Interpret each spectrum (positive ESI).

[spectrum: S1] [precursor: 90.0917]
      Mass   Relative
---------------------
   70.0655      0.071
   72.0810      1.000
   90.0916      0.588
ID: The ion is C4H12NO+. Possibly formed in the source. tR 464 s. CE 40.
Peak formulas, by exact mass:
  90.0916 = precursor
  72.0810 = C4H10N+ (H2O lost)

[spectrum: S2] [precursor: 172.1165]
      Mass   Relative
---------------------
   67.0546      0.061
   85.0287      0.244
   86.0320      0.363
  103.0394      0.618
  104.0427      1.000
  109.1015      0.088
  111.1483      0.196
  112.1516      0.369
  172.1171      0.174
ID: Tentative composition C8H15N2O2+. What was isolated is the M+1 isotope of that ion. The spectrum may be mixed. tR 463 s. CE 40.

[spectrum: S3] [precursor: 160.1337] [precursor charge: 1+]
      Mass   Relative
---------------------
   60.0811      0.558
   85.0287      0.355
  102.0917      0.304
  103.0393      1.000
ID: The ion is C8H18NO2+. tR 460 s. CE 40.
Peak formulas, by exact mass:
  102.0917 = C5H12NO+ (C3H6O lost)
  85.0287 = C4H5O2+ (C4H13N lost)
  60.0811 = C3H10N+

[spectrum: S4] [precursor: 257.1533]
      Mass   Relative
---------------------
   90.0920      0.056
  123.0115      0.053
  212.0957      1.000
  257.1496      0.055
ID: Losses from the precursor: C2H7N to 212.0957. Low-mass fragments fit 90.0920 C4H12NO+. No confident formula. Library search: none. tR 463 s. CE 40.

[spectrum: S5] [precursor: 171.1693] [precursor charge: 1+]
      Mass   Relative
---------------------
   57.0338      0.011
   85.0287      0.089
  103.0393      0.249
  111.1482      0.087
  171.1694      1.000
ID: Losses from the precursor: C2H4O2 to 111.1482. No confident formula. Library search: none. tR 463 s. CE 40.

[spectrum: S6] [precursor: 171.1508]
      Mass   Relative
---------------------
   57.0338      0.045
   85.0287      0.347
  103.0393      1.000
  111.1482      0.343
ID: No confident formula. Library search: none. The spectrum may be mixed. tR 464 s. CE 40.

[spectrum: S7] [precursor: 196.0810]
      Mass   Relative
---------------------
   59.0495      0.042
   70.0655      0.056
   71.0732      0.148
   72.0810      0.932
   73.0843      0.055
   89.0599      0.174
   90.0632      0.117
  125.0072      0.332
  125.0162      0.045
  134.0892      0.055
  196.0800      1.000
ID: Low-mass fragments fit 89.0599 C4H9O2+, 72.0810 C4H10N+, 70.0655 C4H8N+. Often a marker: 89.0599 (polyethylene glycol unit); isomers are possible. No confident formula. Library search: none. tR 462 s. CE 40.

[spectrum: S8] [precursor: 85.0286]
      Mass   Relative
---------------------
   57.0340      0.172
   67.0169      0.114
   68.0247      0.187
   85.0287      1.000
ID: C4H5O2+; most likely C4H4O2 as [M+H]+. No structure assigned. tR 463 s. CE 40.

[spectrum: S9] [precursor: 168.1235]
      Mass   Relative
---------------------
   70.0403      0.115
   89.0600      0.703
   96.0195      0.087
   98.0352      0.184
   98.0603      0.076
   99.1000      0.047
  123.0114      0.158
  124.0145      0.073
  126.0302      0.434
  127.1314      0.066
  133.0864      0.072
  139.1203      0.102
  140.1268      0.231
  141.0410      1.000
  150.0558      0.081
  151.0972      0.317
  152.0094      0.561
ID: Tentative composition C6H18NO4+. tR 464 s. CE 40.

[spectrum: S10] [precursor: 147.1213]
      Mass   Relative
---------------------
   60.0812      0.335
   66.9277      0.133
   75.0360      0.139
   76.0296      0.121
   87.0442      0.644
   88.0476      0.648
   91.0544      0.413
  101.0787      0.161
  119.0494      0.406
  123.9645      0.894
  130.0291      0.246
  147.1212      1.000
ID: The ion is C7H16NO2+. What was isolated is the M+1 isotope of that ion. The spectrum may be mixed. tR 464 s. CE 40.

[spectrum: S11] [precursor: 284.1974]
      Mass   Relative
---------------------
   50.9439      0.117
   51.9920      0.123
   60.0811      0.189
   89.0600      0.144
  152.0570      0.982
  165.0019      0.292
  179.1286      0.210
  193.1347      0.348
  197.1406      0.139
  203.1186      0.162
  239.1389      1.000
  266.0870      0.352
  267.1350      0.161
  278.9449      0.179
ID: Tentative composition C14H26N3O3+. A better scan would help confirm this. tR 463 s. CE 40.

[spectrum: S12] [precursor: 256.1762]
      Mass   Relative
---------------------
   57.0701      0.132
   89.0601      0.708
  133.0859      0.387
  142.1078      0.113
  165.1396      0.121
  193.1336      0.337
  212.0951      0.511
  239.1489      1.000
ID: Tentatively pentaethylene glycol, OCCOCCOCCOCCOCCO or a related isomer (C10H22O6, [M+NH4]+). Likely class: Organooxygen compounds. tR 462 s. CE 40.
Possible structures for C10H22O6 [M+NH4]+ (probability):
  pentaethylene glycol, OCCOCCOCCOCCOCCO, p=0.43
  none of these, p=0.57
Peak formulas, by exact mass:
  239.1489 = C10H23O6+ (NH3 lost)
  133.0859 = C6H13O3+
  89.0601 = C4H9O2+
  57.0701 = C4H9+

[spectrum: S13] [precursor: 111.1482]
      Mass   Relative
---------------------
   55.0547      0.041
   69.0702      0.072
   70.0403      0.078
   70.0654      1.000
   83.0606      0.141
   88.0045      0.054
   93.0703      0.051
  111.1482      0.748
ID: No confident formula. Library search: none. The spectrum may be mixed. tR 461 s. CE 40.

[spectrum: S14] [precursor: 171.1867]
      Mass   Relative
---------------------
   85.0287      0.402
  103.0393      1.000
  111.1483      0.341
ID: No confident formula. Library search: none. The spectrum may be mixed. tR 464 s. CE 40.

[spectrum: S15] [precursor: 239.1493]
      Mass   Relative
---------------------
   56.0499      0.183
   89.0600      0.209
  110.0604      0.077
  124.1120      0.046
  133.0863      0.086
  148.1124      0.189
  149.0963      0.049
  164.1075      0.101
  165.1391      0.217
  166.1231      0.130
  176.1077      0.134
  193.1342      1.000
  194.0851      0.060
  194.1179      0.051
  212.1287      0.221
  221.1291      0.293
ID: Low-mass fragments fit 166.1231 C10H16NO+, 165.1391 C10H17N2+, 164.1075 C10H14NO+, 133.0863 C6H13O3+, 110.0604 C6H8NO+, 89.0600 C4H9O2+, 56.0499 C3H6N+. Often a marker: 89.0600 (polyethylene glycol unit); isomers are possible. No confident formula. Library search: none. The spectrum may be mixed. tR 461 s. CE 40.

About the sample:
Mass spectrometer: Thermo Q Exactive HF-X Orbitrap
Run type: pooled QC
Method: positive ion data-dependent MS/MS
Sample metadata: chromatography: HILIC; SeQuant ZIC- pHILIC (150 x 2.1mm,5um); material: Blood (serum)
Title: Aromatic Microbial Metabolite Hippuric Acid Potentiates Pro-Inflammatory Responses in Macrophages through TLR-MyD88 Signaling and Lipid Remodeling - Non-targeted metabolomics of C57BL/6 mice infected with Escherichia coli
